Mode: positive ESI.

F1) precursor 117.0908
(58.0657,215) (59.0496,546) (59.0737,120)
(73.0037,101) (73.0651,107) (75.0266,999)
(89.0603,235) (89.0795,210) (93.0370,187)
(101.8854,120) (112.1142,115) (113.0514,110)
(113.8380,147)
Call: Ion formula C6H13O2+; adduct and structure open. This scan alone may not settle the call. Some main peaks are unassigned, so the spectrum may be mixed. Retention 13.9 min.

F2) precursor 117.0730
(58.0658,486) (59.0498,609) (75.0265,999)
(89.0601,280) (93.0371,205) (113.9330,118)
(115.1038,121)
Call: Tentative composition C6H13S+. Some main peaks are unassigned, so the spectrum may be mixed. Retention 14.0 min.

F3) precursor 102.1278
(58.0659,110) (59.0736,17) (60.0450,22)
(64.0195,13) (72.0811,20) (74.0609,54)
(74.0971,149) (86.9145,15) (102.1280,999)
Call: Ion C6H16N+, likely [M+H]+ of C6H15N; structure open. Likely class: Organonitrogen compounds. (p = 0.88). Retention 14.0 min.
Possible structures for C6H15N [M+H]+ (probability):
Triethylamine, CCN(CC)CC 43%
something else 57%
Peak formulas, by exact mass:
m/z 102.1280 C6H16N+ (precursor)
m/z 74.0971 C4H12N+ loss of C2H4
m/z 72.0811 C4H10N+ loss of C2H6
m/z 58.0659 C3H8N+ loss of C3H8

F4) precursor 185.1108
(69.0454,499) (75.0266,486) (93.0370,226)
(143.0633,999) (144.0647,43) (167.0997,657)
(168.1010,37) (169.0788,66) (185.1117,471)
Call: Neutral losses: H2O to 167.0997, C3H6 to 143.0633. Fragments with one fitting formula: 69.0454 C3H5N2+. Retention 14.0 min.

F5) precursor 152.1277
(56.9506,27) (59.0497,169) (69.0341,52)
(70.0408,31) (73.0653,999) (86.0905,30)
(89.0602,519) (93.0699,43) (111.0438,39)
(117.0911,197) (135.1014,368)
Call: [M+NH4]+ of C6H14O3, probably 2-(2-Ethoxyethoxy)ethanol, CCOCCOCCO. Likely class: Organooxygen compounds. (p = 0.81). Retention 14.1 min.
Possible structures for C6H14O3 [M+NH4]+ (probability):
2-(2-Ethoxyethoxy)ethanol, CCOCCOCCO 81%
something else 19%
Peak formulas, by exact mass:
m/z 135.1014 C6H15O3+ loss of NH3
m/z 117.0911 C6H13O2+ loss of H2O + NH3
m/z 89.0602 C4H9O2+ loss of C2H9NO
m/z 73.0653 C4H9O+ (piece *CCOCC)
m/z 69.0341 C4H5O+ loss of C2H13NO2
m/z 59.0497 C3H7O+ loss of C3H11NO2

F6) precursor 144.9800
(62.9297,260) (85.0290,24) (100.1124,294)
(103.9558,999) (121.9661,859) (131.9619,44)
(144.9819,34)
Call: Reads as inorganic or metal-containing ion. (p = 0.80). Retention 14.1 min.

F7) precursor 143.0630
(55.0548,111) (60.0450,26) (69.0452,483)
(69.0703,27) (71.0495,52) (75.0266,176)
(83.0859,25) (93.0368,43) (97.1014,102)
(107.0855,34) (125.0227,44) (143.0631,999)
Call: Ion C6H11N2S+, likely [M+H]+ of C6H10N2S; structure open. This scan alone may not settle the call. (p = 0.78). Retention 14.1 min.
Possible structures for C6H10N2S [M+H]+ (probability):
3-imidazol-1-ylpropane-1-thiol, SCCCn1ccnc1 39%
something else 61%
Peak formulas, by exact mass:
m/z 143.0631 C6H11N2S+ (precursor)
m/z 83.0859 C6H11+ loss of N2S
m/z 75.0266 C3H7S+ loss of C3H4N2
m/z 69.0703 C5H9+ loss of CH2N2S
m/z 69.0452 C3H5N2+ loss of C3H6S
m/z 55.0548 C4H7+ loss of C2H4N2S

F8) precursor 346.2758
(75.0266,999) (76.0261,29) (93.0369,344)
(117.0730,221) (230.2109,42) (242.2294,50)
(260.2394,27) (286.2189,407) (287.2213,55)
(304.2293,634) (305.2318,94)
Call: Neutral losses: C3H6 to 304.2293. Candidate ion formulas, none certain: C19H40NO2S+ (score 0.14, explains 78%). Retention 14.1 min.

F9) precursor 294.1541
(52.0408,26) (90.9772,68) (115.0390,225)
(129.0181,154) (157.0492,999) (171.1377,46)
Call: [M+NH4]+ of C12H20O7, probably Triethyl citrate, CCOC(=O)CC(O)(CC(=O)OCC)C(=O)OCC. Likely class: Carboxylic acids and derivatives. (p = 0.87). Retention 14.1 min.
Possible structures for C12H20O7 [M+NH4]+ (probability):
Triethyl citrate, CCOC(=O)CC(O)(CC(=O)OCC)C(=O)OCC 87%
something else 13%
Peak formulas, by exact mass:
m/z 171.1377 C10H19O2+
m/z 157.0492 C7H9O4+
m/z 129.0181 C5H5O4+
m/z 115.0390 C5H7O3+

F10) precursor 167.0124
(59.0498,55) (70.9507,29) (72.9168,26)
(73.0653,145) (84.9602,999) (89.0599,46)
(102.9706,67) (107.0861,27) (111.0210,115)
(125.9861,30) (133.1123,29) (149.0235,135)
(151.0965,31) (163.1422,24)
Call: Reads as inorganic or metal-containing ion. (p = 0.80). Retention 14.2 min.

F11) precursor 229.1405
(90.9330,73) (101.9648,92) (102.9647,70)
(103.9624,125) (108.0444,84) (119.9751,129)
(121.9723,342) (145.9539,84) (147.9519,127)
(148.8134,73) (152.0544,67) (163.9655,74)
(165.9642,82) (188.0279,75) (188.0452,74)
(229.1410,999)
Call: Reads as inorganic or metal-containing ion. This scan alone may not settle the call. (p = 0.78). Retention 14.2 min.

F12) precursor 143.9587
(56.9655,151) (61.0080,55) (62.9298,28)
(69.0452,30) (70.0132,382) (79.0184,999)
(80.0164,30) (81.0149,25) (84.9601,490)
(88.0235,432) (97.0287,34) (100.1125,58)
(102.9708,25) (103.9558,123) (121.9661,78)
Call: Reads as inorganic or metal-containing ion. This scan alone may not settle the call. (p = 0.76). Retention 14.3 min.

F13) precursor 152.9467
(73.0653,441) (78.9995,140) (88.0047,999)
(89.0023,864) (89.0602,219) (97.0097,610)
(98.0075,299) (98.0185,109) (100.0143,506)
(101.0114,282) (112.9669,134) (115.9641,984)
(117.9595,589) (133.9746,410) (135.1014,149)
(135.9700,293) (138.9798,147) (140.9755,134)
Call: Not annotated. Retention 14.3 min.

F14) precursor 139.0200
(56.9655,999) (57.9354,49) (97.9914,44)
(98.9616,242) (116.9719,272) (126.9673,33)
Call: Reads as inorganic or metal-containing ion. (p = 0.80). Retention 14.3 min.

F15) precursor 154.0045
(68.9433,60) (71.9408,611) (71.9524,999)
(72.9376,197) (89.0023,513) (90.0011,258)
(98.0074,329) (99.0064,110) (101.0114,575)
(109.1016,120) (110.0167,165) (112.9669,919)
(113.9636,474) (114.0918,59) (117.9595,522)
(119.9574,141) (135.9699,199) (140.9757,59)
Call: No annotation. Retention 14.3 min.

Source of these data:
Organisms in the study include: Bacteria, Fungi
Instrument: Q Exactive Plus
Study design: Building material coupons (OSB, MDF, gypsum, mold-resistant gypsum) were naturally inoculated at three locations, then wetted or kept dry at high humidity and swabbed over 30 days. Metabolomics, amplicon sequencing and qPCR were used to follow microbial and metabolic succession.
Preparation in this study: Swabs preserved in 50% ethanol; HPLC-MS/MS on Q Exactive, XBridge BEH Shield RP18 column, water/acetonitrile with 0.1% formic acid, positive mode, HCD MS2; Compound Discoverer processing.
Setting: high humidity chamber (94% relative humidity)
Material: building material coupon swab
Study: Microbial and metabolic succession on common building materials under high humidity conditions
Keywords: metabolomics, built environment
MassIVE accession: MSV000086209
